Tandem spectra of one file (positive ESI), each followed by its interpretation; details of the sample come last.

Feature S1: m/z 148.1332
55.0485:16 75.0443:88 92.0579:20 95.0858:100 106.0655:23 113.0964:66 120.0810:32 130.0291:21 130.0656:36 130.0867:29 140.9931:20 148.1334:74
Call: Tentative composition C7H18NO2+. The call may need more than this one scan. RT = 2.3 min.
Peaks:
- m/z 75.0443 C3H7O2+
- m/z 95.0858 C7H11+
- m/z 113.0964 C7H13O+
- m/z 148.1334 C7H18NO2+ precursor

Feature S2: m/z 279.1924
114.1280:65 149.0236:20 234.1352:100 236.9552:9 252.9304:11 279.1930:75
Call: Precursor loses C2H7N to 234.1352. Low-mass fragments fit 114.1280 C7H16N+. RT = 7.3 min

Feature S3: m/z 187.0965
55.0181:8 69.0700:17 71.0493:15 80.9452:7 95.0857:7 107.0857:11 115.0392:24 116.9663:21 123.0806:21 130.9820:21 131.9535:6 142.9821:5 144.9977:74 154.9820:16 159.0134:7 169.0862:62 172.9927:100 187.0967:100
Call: Ion formula C9H15O4+; adduct and structure open. Another ion of the same compound would help confirm this. RT = 7.9 min

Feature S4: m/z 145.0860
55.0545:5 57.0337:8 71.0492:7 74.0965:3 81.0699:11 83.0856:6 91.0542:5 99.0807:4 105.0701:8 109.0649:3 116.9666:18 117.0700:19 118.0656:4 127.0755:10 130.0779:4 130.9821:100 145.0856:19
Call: Precursor loses H2O to 127.0755, CH2O2 + H2O to 81.0699. Low-mass fragments fit 83.0856 C6H11+, 81.0699 C6H9+, 71.0492 C4H7O+, 57.0337 C3H5O+, 55.0545 C4H7+. RT = 8.5 min

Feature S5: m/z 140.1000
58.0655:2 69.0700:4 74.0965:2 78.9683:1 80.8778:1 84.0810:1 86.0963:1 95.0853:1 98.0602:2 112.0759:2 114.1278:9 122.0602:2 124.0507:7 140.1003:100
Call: Unknown. RT = 7.3 min

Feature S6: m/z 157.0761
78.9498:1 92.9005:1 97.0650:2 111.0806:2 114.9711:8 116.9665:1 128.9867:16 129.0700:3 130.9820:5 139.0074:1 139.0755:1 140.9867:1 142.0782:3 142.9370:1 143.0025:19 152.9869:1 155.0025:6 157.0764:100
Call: Low-mass fragments fit 129.0700 C10H9+. RT = 8.3 min

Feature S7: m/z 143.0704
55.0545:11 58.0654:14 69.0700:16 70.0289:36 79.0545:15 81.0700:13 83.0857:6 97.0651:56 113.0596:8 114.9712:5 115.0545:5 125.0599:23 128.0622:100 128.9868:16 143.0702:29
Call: Ion formula C7H11O3+; adduct and structure open. RT = 8.5 min

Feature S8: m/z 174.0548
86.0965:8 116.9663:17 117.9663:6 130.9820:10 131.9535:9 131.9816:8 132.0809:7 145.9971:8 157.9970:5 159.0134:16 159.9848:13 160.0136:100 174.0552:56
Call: No annotation. RT = 3.6 min

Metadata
Mass spectrometer: Q Exactive HF
Setting: river, Luxembourg monitoring
Method: LC-HRMS Q Exactive HF, positive mode
Material: river surface water
Extract: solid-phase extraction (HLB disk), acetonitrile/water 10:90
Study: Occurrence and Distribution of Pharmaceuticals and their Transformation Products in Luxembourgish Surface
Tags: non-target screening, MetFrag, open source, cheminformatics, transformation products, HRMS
